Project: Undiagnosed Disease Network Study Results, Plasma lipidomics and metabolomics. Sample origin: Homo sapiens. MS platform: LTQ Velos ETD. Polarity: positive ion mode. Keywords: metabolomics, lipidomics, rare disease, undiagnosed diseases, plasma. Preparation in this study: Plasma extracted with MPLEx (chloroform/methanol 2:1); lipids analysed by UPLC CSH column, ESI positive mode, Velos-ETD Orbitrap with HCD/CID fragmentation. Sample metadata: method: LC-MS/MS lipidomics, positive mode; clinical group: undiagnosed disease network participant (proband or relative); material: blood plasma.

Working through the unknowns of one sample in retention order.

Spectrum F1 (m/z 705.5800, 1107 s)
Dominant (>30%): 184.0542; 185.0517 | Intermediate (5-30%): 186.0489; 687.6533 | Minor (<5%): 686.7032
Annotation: Best ion formula, uncertain: C40H82O7P+. This scan alone may not settle the call. Much of the strong signal is not assigned to this ion.

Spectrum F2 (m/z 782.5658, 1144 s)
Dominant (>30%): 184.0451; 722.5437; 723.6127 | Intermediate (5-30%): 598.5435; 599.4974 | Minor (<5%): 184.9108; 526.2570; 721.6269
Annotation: Best ion formula, uncertain: C42H82NNaO8P+.

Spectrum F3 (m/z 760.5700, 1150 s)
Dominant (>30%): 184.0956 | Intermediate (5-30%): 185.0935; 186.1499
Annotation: Best ion formula, uncertain: C45H78NO8+. This scan alone may not settle the call.

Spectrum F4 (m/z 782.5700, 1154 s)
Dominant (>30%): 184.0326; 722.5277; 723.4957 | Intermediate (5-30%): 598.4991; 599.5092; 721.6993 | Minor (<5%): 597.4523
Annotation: Best ion formula, uncertain: C44H81NO8P+. This scan alone may not settle the call.

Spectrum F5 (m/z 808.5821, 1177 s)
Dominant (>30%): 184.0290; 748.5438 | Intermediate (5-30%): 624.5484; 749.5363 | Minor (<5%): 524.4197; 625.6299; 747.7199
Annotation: Tentatively the lipid PC 38:5 (C46H82NO8P, [M+H]+). Confidence 0.57.
Peak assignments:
  749.5363 = C43H76NO7P+•
  184.0290 = C8H9O3P+•

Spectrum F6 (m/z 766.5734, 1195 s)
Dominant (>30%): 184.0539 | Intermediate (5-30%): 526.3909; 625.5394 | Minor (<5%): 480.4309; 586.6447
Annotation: Best ion formula, uncertain: C44H81NO7P+. This scan alone may not settle the call.

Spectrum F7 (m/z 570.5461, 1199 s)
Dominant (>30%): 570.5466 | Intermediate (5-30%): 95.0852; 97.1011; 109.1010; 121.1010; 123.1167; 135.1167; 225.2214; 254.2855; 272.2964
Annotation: Best ion formula, uncertain: C35H72NO4+. This scan alone may not settle the call. Confidence 0.59.
Peak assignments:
  570.5466 = C35H72NO4+ precursor
  225.2214 = C15H29O+
  135.1167 = C10H15+
  123.1167 = C9H15+
  121.1010 = C9H13+
  109.1010 = C8H13+
  97.1011 = C7H13+
  95.0852 = C7H11+

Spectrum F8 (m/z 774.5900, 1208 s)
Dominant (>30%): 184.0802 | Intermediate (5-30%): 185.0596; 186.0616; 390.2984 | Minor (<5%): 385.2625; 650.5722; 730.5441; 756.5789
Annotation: Best ion formula, uncertain: C43H83NO8P+. What was isolated is the M+2 isotope of that ion.

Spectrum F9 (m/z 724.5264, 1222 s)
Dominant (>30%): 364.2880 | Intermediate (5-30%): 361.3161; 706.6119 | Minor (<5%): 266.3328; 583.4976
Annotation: Tentatively the lipid PE 36:3 (C41H76NO8P, [M+H-H2O]+). This scan alone may not settle the call. Confidence 0.66.

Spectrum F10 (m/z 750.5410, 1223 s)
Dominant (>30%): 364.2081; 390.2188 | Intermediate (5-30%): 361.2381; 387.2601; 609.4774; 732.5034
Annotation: Best ion formula, uncertain: C43H77NO7P+. Likely class: Glycerophospholipids. This scan alone may not settle the call. Confidence 0.79.
Peak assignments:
  390.2188 = C22H33NO3P+
  361.2381 = C22H33O4+

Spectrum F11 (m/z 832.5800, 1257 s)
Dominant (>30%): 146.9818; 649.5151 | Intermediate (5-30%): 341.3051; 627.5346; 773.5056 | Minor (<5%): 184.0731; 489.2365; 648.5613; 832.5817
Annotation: Tentatively the lipid PC 38:4 (C46H84NO8P, [M+Na]+). Confidence 0.50.
Peak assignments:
  832.5817 = C46H84NNaO8P+ precursor
  773.5056 = C43H75NaO8P+ loss of C3H9N
  489.2365 = C25H39NaO6P+
  341.3051 = C21H41O3+
  146.9818 = C2H5NaO4P+

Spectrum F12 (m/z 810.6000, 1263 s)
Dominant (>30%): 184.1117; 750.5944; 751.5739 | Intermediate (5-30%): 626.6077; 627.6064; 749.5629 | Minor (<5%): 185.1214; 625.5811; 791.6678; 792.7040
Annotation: Probably PC 38:4, C46H84NO8P, as [M+H]+. Confidence 0.81.
Peak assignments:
  750.5944 = C45H83O6P+•
  627.6064 = C43H79O2+
  626.6077 = C39H80NO4+
  184.1117 = C13H14N+

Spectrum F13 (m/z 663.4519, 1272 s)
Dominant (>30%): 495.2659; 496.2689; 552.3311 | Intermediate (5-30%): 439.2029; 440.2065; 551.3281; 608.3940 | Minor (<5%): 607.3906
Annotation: [M+H]+ of C42H63O4P, probably Tris(2,4-di-tert-butylphenyl)phosphate, CC(C)(C)c1ccc(OP(=O)(Oc2ccc(C(C)(C)C)cc2C(C)(C)C)Oc2ccc(C(C)(C)C)cc2C(C)(C)C)c(C(C)(C)C)c1.

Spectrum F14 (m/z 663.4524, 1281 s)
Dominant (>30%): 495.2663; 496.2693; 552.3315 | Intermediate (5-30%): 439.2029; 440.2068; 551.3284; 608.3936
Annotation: [M+H]+ of C42H63O4P, probably Tris(2,4-di-tert-butylphenyl)phosphate, CC(C)(C)c1ccc(OP(=O)(Oc2ccc(C(C)(C)C)cc2C(C)(C)C)Oc2ccc(C(C)(C)C)cc2C(C)(C)C)c(C(C)(C)C)c1.

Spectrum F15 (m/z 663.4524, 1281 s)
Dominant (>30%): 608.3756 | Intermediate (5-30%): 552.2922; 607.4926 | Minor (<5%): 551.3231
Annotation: Composition C42H64O4P+; not identified further. This scan alone may not settle the call. Much of the strong signal is not assigned to this ion.

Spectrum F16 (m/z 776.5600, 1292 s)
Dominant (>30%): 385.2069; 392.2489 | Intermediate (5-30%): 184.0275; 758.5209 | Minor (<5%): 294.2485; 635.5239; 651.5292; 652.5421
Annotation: Composition C45H79NO7P+; not identified further. Likely class: Glycerophospholipids. This scan alone may not settle the call. Confidence 0.96.
Peak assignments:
  758.5209 = C45H75O7P+•

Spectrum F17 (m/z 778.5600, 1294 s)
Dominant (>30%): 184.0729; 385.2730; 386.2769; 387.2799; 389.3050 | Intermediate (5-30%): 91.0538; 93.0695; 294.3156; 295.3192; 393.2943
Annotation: Low-mass fragments fit 93.0695 C7H9+, 91.0538 C7H7+.

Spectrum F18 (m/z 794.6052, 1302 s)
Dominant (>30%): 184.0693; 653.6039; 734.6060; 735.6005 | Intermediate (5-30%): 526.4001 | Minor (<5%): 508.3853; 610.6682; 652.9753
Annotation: Best ion formula, uncertain: C46H85NO7P+.

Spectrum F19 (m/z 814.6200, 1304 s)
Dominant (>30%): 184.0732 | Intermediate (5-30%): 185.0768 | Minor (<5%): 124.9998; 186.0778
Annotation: Tentatively the lipid PC 38:3 (C46H86NO8P, [M+H]+). What was isolated is the M+2 isotope of that ion. Confidence 0.62.

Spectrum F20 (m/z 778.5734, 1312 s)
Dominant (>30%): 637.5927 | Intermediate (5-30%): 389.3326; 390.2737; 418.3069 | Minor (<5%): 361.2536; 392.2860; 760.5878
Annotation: Composition C45H81NO7P+; not identified further. Likely class: Glycerophospholipids. This scan alone may not settle the call. Confidence 0.91.
Peak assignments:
  637.5927 = C44H77O2+
  418.3069 = C22H45NO4P+

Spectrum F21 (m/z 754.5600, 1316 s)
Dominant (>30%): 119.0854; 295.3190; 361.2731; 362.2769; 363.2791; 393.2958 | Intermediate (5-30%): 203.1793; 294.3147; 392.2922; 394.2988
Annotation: Low-mass fragments fit 119.0854 C9H11+.

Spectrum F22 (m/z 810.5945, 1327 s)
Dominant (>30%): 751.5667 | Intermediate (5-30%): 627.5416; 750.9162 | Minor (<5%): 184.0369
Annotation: Best ion formula, uncertain: C44H86NNaO8P+. This scan alone may not settle the call.

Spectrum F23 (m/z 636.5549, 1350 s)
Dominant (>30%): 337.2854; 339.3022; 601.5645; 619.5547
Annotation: Likely inorganic or metal-containing ion. Confidence 0.80.

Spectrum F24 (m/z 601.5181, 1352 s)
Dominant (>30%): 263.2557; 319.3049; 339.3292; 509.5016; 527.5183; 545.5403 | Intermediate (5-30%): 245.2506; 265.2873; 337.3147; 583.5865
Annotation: Best ion formula, uncertain: C39H69O4+. Much of the strong signal is not assigned to this ion.

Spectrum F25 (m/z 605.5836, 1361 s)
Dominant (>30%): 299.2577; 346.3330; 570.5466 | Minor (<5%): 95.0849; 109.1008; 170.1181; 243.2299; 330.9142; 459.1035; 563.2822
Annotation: Likely inorganic or metal-containing ion. This scan alone may not settle the call. Confidence 0.78.

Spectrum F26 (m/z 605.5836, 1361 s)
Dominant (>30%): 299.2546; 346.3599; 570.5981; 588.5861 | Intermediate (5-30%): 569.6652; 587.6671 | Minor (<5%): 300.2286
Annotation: Likely inorganic or metal-containing ion. Confidence 0.80.

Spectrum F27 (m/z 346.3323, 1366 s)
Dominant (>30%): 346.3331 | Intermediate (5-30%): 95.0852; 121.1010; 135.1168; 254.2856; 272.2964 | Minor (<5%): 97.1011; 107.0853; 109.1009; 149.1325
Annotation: Low-mass fragments fit 135.1168 C10H15+, 121.1010 C9H13+, 109.1009 C8H13+, 107.0853 C8H11+, 97.1011 C7H13+, 95.0852 C7H11+.

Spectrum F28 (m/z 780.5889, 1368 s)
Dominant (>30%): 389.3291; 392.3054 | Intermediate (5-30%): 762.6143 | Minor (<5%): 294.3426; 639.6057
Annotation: Composition C45H83NO7P+; not identified further. Likely class: Glycerophospholipids. This scan alone may not settle the call. Confidence 0.95.
Peak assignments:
  389.3291 = C25H43NO2+•

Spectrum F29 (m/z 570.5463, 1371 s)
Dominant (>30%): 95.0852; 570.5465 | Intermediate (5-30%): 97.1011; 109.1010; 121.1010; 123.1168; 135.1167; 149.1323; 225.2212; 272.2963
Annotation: Ranked ion formulas (unconfirmed): C35H72NO4+ (76% of fragment height). Low-mass fragments fit 149.1323 C11H17+, 135.1167 C10H15+, 123.1168 C9H15+, 121.1010 C9H13+, 109.1010 C8H13+, 97.1011 C7H13+, 95.0852 C7H11+.

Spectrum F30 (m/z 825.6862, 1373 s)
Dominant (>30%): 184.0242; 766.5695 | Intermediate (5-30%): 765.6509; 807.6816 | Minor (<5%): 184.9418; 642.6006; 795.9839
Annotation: Best ion formula, uncertain: C48H94N2O6P+. This scan alone may not settle the call.

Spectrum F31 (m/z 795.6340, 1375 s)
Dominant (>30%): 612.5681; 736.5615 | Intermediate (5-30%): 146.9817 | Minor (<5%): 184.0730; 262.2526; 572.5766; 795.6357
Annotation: C44H89N2NaO6P+; most likely C44H89N2O6P as [M+Na]+. No structure assigned. Likely class: Sphingolipids. Confidence 0.76.
Peak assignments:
  795.6357 = C44H89N2NaO6P+ precursor
  736.5615 = C41H80NNaO6P+ loss of C3H9N
  612.5681 = C39H75NNaO2+
  146.9817 = C2H5NaO4P+

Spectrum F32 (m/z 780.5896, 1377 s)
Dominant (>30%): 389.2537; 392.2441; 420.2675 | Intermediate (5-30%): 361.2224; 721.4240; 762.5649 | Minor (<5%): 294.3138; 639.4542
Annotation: Composition C45H83NO7P+; not identified further. This scan alone may not settle the call.

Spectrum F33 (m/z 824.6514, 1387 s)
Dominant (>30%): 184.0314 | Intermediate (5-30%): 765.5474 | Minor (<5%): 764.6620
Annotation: Best ion formula, uncertain: C48H91NO7P+. Confidence 0.72.

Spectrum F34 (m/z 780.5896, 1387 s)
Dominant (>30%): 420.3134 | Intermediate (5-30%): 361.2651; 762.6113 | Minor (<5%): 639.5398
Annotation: Best ion formula, uncertain: C45H83NO7P+. Confidence 0.68.
